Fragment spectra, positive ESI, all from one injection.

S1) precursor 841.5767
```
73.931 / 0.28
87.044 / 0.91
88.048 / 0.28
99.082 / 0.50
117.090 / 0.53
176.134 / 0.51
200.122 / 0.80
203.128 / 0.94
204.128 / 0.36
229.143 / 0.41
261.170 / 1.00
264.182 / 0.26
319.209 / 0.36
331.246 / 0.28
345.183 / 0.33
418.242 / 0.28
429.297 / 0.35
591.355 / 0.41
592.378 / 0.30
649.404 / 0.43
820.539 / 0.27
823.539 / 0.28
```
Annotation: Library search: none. Formula: undetermined. By mass alone: 99.082 C6H11O+, 87.044 C4H7O2+. RT 617 s.

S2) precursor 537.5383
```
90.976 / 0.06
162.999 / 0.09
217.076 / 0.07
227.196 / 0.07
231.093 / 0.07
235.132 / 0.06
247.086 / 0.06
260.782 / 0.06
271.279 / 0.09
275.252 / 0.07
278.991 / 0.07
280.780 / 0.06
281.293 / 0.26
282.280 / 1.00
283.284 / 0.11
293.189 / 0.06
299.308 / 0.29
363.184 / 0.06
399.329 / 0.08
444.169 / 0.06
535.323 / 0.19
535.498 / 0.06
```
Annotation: Best ion formula, uncertain: C34H69N2O2+. (p = 0.56). RT 769 s.
Peak formulas, by exact mass: 281.293 C18H37N2+; 282.280 C18H36NO+; 299.308 C18H39N2O+
Structure candidates for C34H68N2O2 [M+H]+, most likely first: N-[2-(hexadecanoylamino)ethyl]hexadecanamide, CCCCCCCCCCCCCCCC(=O)NCCNC(=O)CCCCCCCCCCCCCCC, p=39%; none of these, p=61%

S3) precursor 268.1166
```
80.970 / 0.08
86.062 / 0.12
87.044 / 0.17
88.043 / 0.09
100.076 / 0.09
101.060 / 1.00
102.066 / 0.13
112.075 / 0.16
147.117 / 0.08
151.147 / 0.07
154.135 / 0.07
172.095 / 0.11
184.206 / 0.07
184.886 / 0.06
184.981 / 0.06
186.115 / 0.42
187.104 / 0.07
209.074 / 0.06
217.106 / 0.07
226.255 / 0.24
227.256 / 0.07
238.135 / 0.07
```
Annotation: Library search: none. Formula: undetermined. By mass alone: 87.044 C4H7O2+, 86.062 C4H8NO+. RT 813 s.

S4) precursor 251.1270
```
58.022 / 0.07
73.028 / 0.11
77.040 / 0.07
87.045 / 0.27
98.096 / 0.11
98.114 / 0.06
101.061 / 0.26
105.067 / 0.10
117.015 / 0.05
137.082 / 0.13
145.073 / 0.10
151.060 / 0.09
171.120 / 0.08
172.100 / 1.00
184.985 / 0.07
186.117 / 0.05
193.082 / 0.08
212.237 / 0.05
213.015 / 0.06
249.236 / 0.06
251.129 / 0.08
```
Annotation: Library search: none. Formula: undetermined. By mass alone: 98.096 C6H12N+, 87.045 C4H7O2+, 73.028 C3H5O2+. RT 783 s.

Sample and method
Sample origin: Homo sapiens
Mass spectrometer: maXis
Study design: Untargeted LC-MS metabolomics of human breast milk samples to detect maternal drugs and dietary compounds in milk. The runs are milk samples from mothers plus blanks; there is no experimental group design.
Run details: material: breast milk; method: RPLC positive mode, maXis impact HD
Project: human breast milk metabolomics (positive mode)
Keywords: breast milk, prenatal, drugs
Accession: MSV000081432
